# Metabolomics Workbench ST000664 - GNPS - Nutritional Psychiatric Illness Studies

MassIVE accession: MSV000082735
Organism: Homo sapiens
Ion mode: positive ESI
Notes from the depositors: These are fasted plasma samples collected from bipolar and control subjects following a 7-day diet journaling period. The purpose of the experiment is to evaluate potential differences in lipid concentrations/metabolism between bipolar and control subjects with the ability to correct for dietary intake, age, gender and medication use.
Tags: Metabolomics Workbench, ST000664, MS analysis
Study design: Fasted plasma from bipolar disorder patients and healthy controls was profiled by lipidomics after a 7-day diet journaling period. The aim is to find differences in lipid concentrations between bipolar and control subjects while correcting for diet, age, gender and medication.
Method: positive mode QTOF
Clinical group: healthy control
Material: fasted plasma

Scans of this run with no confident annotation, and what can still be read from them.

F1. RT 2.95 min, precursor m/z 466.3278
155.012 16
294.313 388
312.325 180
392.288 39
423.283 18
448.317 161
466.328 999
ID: Composition C23H49NO6P+; not identified further. This scan alone may not settle the call.

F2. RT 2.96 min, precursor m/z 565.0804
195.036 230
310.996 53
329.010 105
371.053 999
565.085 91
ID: Candidate ion formulas, none certain: C27H22N2O8PS+ 0.11.

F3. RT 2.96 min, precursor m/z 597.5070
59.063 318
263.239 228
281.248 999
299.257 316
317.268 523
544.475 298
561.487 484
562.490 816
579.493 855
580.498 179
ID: Tentative composition C36H69O6+.

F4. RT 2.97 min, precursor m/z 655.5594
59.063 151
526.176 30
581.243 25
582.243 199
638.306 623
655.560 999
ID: Tentative composition C38H75N2O6+. Another ion of the same compound would help confirm this.

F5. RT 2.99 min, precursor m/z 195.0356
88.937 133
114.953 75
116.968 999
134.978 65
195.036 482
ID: Likely inorganic or metal-containing ion. Estimated probability 0.80.

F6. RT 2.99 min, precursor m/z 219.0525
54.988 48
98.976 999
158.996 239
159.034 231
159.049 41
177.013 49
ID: Likely metal adduct ion. Estimated probability 0.60.

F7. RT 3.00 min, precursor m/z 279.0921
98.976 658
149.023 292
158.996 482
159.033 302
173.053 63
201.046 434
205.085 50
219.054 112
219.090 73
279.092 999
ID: Composition C18H16OP+; not identified further. Much of the strong signal is not assigned to this ion.

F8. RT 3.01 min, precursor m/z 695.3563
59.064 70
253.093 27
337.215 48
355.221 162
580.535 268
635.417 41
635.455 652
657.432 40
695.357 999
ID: Tentative composition C35H57N2O8P2+. Another ion of the same compound would help confirm this.

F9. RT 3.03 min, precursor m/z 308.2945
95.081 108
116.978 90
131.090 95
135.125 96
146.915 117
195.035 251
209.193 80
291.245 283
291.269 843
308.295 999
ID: Tentative composition C20H38NO+. This scan alone may not settle the call.

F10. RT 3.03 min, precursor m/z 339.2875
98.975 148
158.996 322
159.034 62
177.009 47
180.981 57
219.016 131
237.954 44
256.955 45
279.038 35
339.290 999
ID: Tentative composition C21H39O3+. This scan alone may not settle the call.

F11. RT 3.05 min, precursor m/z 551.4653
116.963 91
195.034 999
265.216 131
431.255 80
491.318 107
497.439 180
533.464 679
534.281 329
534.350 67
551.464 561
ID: Tentative composition C34H63O5+. Another ion of the same compound would help confirm this. Much of the strong signal is not assigned to this ion.

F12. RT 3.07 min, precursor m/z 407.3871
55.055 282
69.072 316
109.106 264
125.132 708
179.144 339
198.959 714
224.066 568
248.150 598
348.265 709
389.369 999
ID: Low-mass fragments fit 125.132 C9H17+, 55.055 C4H7+.

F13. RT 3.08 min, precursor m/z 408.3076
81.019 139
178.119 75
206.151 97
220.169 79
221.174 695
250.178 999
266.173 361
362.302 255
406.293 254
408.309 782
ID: Composition C24H42NO4+; not identified further. This scan alone may not settle the call.

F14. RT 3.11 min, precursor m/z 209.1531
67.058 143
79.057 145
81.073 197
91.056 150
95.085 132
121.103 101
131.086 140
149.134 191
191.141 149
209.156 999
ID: Composition C13H21O2+; not identified further. This scan alone may not settle the call.

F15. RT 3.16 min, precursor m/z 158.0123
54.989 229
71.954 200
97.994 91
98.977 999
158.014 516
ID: Likely inorganic or metal-containing ion. Estimated probability 0.80.

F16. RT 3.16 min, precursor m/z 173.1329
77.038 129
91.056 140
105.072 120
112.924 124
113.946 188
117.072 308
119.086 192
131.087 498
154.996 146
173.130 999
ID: Precursor loses C3H6 to 131.087, C4H8 to 117.072, C5H8 to 105.072. Low-mass fragments fit 131.087 C10H11+, 119.086 C9H11+.

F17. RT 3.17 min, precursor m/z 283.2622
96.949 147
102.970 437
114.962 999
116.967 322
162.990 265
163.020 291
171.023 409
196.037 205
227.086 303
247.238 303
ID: Tentative composition C18H35O2+. This scan alone may not settle the call. Much of the strong signal is not assigned to this ion.

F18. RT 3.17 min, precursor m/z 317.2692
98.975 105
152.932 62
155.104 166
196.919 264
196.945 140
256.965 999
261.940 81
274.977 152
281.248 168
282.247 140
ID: C18H37O4+; most likely C18H36O4 as [M+H]+. No structure assigned. Much of the strong signal is not assigned to this ion.

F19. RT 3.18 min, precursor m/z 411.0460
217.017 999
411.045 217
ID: Candidate ion formulas, none certain: C16H15N2O9S+ 0.19.

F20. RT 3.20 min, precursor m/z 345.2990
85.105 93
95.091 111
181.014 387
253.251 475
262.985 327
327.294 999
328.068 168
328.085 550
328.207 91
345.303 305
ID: Composition C20H41O4+; not identified further. This scan alone may not settle the call. Much of the strong signal is not assigned to this ion.

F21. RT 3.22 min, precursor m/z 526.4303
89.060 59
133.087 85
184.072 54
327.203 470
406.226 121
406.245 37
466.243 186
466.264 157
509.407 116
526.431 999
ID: C27H60NO8+; most likely C27H56O8 as [M+NH4]+. No structure assigned. This scan alone may not settle the call. Estimated probability 0.88.
Chance of each structure for C27H56O8 [M+NH4]+: CCCCCCCCCCCCCOCCOCCOCCOCCOCCOCCOCCO 7%; CCCCCCCCCCCC(C)OCCOCCOCCOCCOCCOCCOCCO (in silico) 5%; none of these 88%
Fragment ions: 327.203 = C14H31O8+; 509.407 = C27H57O8+ loss of NH3; 526.431 = C27H60NO8+ (precursor)

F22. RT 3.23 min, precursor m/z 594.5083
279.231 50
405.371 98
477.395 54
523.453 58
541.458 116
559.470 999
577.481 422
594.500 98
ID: C36H68NO5+; most likely C36H64O5 as [M+NH4]+. No structure assigned. Estimated probability 0.88.
Fragment ions: 279.231 = C18H31O2+; 405.371 = C27H49O2+; 477.395 = C30H53O4+; 523.453 = C36H59O2+ loss of H9NO3; 541.458 = C36H61O3+ loss of 2 H2O + NH3; 559.470 = C36H63O4+ loss of H2O + NH3; 577.481 = C36H65O5+ loss of NH3

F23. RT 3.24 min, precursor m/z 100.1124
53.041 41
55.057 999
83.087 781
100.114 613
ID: Composition C6H14N+; not identified further.

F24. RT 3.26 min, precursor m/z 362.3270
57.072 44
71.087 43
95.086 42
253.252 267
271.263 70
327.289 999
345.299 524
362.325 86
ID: Probably MG 17:0, C20H40O4, as [M+NH4]+. Estimated probability 0.83.
Fragment ions: 95.086 = C7H11+; 253.252 = C17H33O+; 271.263 = C17H35O2+ loss of C3H9NO2; 327.289 = C20H39O3+ loss of H2O + NH3; 345.299 = C20H41O4+ loss of NH3; 362.325 = C20H44NO4+ (precursor)

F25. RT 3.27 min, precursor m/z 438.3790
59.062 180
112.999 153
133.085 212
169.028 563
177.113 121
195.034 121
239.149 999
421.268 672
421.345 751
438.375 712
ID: Composition C23H52NO6+; not identified further. This scan alone may not settle the call.

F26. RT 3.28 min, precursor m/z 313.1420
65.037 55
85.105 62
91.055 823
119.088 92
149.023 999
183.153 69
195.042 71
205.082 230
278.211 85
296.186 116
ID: [M+H]+ of C19H20O4; probably Benzyl butyl phthalate, CCCCOC(=O)c1ccccc1C(=O)OCc1ccccc1 or a near isomer. This scan alone may not settle the call. Estimated probability 0.80.
Chance of each structure for C19H20O4 [M+H]+: Benzyl butyl phthalate, CCCCOC(=O)c1ccccc1C(=O)OCc1ccccc1 80%; none of these 20%
Fragment ions: 91.055 = C7H7+; 149.023 = C8H5O3+

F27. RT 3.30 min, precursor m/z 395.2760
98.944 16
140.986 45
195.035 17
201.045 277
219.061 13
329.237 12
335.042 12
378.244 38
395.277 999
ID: Composition C21H40NaO5+; not identified further. Another ion of the same compound would help confirm this.

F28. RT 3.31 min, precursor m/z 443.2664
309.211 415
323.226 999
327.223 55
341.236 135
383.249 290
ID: Precursor loses C2H4O2 to 383.249. Candidate ion formulas, none certain: C21H39N4O4S+ 0.10.

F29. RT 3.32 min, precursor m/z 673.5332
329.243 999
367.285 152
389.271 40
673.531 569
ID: Candidate ion formulas, none certain: C37H73N2O8+ 0.09.

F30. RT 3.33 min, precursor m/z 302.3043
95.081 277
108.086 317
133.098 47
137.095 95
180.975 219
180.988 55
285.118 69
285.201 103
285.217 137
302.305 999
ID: Tentative composition C18H40NO2+.

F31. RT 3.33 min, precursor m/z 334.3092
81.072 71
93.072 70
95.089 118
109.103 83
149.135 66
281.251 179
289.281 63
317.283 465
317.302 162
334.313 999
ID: Tentative composition C22H40NO+. This scan alone may not settle the call.

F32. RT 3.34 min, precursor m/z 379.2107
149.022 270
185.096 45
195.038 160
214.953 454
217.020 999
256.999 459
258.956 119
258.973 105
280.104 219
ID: Tentative composition C21H31O6+. This scan alone may not settle the call. Much of the strong signal is not assigned to this ion.

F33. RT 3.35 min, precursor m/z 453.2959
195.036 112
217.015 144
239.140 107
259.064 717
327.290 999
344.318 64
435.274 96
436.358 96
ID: C22H46O7P+; most likely C22H45O7P as [M+H]+. No structure assigned. This scan alone may not settle the call. Estimated probability 0.70.
Chance of each structure for C22H45O7P [M+H]+: CCCCCCCCCCCCCCCCC(=O)OCC(O)COP(=O)(OC)OC (in silico) 10%; none of these 90%
Fragment ions: 239.140 = C10H24O4P+; 327.290 = C20H39O3+

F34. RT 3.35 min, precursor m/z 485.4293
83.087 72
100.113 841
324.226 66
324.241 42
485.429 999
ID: Low-mass fragments fit 100.113 C6H14N+, 83.087 C6H11+. Candidate ion formulas, none certain: C28H57N2O4+ 0.38.
